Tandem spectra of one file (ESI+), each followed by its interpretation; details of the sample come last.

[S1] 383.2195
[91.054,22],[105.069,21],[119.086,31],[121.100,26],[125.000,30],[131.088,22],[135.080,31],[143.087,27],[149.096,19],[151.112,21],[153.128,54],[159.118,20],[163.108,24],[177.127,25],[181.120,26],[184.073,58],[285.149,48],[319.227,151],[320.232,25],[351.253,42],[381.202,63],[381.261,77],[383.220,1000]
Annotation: By mass alone: 153.128 C10H17O+, 151.112 C10H15O+, 149.096 C10H13O+, 121.100 C9H13+, 105.069 C8H9+, 91.054 C7H7+. Formula: undetermined. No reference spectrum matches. Observed at 6.6 min.

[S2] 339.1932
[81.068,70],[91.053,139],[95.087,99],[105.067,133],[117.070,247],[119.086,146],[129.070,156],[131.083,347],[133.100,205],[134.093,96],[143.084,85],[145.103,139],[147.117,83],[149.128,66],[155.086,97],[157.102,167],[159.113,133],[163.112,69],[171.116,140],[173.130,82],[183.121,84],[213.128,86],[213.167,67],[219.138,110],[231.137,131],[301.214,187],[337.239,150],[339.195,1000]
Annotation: By mass alone: 171.116 C13H15+, 163.112 C11H15O+, 155.086 C12H11+, 149.128 C6H17N2O2+, 147.117 C11H15+, 133.100 C10H13+, 129.070 C10H9+, 119.086 C9H11+, 117.070 C9H9+. Formula: undetermined. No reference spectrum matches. Observed at 6.9 min.

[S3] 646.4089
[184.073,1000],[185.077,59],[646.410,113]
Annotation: Tentative composition C33H61NO9P+. Observed at 7.7 min.

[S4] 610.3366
[85.028,49] [C4H5O2+],[159.065,114] [C7H11O4+],[184.073,377],[185.077,47],[267.269,47],[341.305,57] [C21H41O3+],[354.301,57] [C21H40NO3+],[425.327,1000] [C25H45O5+ loss of C3H8NO6P],[426.330,293],[427.331,45]
Annotation: A weak lead: PS 22:1;O, C28H52NO11P, [M+H]+. (p = 0.92). Observed at 7.8 min.

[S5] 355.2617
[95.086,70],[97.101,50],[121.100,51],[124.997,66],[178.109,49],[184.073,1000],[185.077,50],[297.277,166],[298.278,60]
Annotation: By mass alone: 121.100 C9H13+. Ranked ion formulas (unconfirmed): C19H35N2O4+, score 0.09. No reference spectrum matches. Observed at 8.0 min.

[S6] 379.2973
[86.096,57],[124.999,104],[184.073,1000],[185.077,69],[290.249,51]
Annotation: By mass alone: 86.096 C5H12N+. Ranked ion formulas (unconfirmed): C20H44O4P+, score 0.18. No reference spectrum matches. Observed at 8.4 min.

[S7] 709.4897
[86.096,41] [C5H12N+],[146.982,67] [C2H5NaO4P+],[184.073,306],[526.425,1000] [C34H56NO3+ loss of C3H15NNaO4P],[527.428,346],[528.432,62],[650.416,227] [C34H62NNaO7P+ loss of C3H9N],[651.421,81],[709.492,360] [C37H71N2NaO7P+ (precursor)]
Annotation: Probably SM 32:3;O3, C37H71N2O7P, as [M+Na]+. (p = 0.73). Observed at 8.6 min.

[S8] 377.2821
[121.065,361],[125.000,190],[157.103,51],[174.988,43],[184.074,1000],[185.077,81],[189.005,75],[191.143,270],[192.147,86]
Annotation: By mass alone: 121.065 C8H9O+. Ranked ion formulas (unconfirmed): C22H37N2O3+, score 0.12. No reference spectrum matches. Observed at 9.0 min.

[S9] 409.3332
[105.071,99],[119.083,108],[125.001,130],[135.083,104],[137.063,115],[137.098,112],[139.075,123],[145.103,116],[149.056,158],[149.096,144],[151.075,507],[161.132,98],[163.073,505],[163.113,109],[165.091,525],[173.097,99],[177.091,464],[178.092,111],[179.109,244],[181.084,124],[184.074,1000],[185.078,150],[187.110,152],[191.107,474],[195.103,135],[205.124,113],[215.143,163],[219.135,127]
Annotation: By mass alone: 165.091 C10H13O2+, 161.132 C12H17+, 149.096 C10H13O+. Formula: undetermined. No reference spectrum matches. Observed at 9.2 min.

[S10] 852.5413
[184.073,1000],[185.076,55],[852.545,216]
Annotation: Tentative composition C46H79NO11P+. (p = 0.81). Observed at 9.3 min.

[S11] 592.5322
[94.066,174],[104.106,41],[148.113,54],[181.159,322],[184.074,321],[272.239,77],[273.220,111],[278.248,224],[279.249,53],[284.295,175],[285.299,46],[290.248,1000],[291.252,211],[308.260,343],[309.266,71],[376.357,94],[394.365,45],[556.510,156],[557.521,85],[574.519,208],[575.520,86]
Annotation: Losses from the precursor: H2O to 574.519, 2 H2O to 556.510. By mass alone: 148.113 C10H14N+, 94.066 C6H8N+. Formula: undetermined. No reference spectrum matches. Observed at 9.5 min.

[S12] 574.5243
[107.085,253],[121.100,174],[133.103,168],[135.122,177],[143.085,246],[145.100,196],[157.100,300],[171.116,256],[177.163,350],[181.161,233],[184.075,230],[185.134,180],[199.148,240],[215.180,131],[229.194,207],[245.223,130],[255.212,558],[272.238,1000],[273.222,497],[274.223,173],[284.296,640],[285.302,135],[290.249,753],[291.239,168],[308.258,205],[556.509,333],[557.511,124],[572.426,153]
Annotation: Losses from the precursor: H2O to 556.509. By mass alone: 171.116 C13H15+, 157.100 C12H13+, 145.100 C11H13+, 143.085 C11H11+, 121.100 C9H13+, 107.085 C8H11+. Formula: undetermined. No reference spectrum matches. Observed at 9.5 min.

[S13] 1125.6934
[264.269,534] [C18H34N+],[265.272,98],[274.093,199] [C11H16NO7+],[282.280,73] [C18H36NO+],[292.103,110] [C11H18NO8+],[474.469,169],[475.472,50],[492.479,1000],[493.482,338],[494.486,49],[510.490,47],[654.532,203] [C41H70N2O4+•],[655.537,85],[816.586,70],[1107.684,50]
Annotation: Ion formula C55H101N2O21+; adduct and structure open. Class: Sphingolipids. (p = 0.98). Observed at 9.6 min.

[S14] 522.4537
[94.065,92] [C6H8N+],[126.091,174] [C7H12NO+],[138.091,1000] [C8H12NO+],[139.094,85],[156.102,228] [C8H14NO2+],[486.432,50],[504.443,179],[505.446,65]
Annotation: Tentative composition C32H60NO4+. (p = 0.75). Observed at 9.8 min.

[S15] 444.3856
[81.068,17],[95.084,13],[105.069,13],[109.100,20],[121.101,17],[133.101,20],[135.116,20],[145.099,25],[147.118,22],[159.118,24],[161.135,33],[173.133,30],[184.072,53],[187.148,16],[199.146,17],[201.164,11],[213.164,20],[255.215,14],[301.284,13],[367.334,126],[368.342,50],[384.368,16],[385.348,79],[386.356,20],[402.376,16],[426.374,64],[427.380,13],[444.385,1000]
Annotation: Losses from the precursor: H2O to 426.374. By mass alone: 173.133 C13H17+, 135.116 C10H15+, 133.101 C10H13+, 121.101 C9H13+, 109.100 C8H13+, 105.069 C8H9+, 95.084 C7H11+. Formula: undetermined. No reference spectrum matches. Observed at 10.0 min.

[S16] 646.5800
[93.070,46] [C7H9+],[94.064,117] [C6H8N+],[97.100,55] [C7H13+],[181.159,325] [C12H21O+],[182.162,57],[255.212,49],[261.223,56],[272.237,76] [C19H30N+],[273.224,113],[274.224,48],[278.247,259] [C18H32NO+],[279.252,43],[290.248,1000] [C19H32NO+],[291.250,212],[292.252,43],[308.258,357] [C19H34NO2+],[309.263,89],[321.315,48] [C22H41O+],[338.342,54] [C22H44NO+],[430.407,99],[448.419,47],[610.556,246] [C41H72NO2+ loss of 2 H2O],[611.563,120] [C41H73NO2+•],[628.568,332] [C41H74NO3+ loss of H2O],[629.574,145],[630.574,48]
Annotation: A weak lead: Cer 41:4;O3, C41H75NO4, [M+H]+. (p = 0.54). Observed at 10.1 min.

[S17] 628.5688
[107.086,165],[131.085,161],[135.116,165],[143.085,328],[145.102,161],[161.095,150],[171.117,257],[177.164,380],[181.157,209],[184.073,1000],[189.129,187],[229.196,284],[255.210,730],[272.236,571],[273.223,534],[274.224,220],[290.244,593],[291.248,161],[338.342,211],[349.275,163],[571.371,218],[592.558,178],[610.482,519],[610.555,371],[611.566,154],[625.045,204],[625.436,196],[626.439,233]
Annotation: Losses from the precursor: H2O to 610.555. By mass alone: 171.117 C13H15+, 143.085 C11H11+, 135.116 C10H15+, 131.085 C10H11+, 107.086 C8H11+. Formula: undetermined. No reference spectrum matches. Observed at 10.1 min.

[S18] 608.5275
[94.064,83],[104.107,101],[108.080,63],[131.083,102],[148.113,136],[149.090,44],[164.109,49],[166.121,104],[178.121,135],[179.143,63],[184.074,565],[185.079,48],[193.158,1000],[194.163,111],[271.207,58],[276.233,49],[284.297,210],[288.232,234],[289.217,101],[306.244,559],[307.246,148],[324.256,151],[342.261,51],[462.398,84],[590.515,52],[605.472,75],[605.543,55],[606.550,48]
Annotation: By mass alone: 108.080 C7H10N+, 104.107 C5H14NO+. Formula: undetermined. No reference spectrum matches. Observed at 10.3 min.

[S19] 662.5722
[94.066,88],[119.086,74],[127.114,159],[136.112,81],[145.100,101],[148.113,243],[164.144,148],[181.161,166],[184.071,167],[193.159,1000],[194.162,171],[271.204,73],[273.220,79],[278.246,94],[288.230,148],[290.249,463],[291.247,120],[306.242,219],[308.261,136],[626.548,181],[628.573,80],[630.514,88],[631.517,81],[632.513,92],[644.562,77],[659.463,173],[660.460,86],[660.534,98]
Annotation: Losses from the precursor: 2 H2O to 626.548. By mass alone: 164.144 C11H18N+, 145.100 C11H13+, 136.112 C9H14N+, 94.066 C6H8N+. Formula: undetermined. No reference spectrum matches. Observed at 10.4 min.

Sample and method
Source given for the study: food metagenome
Mass spectrometer: maXis
Extract: ethanol-water
Method: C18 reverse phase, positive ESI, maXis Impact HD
Material: food
Title: GFOP - Food - Plate1-26;28
Tags: Food, Global FoodOmics, GFOP, Beverage
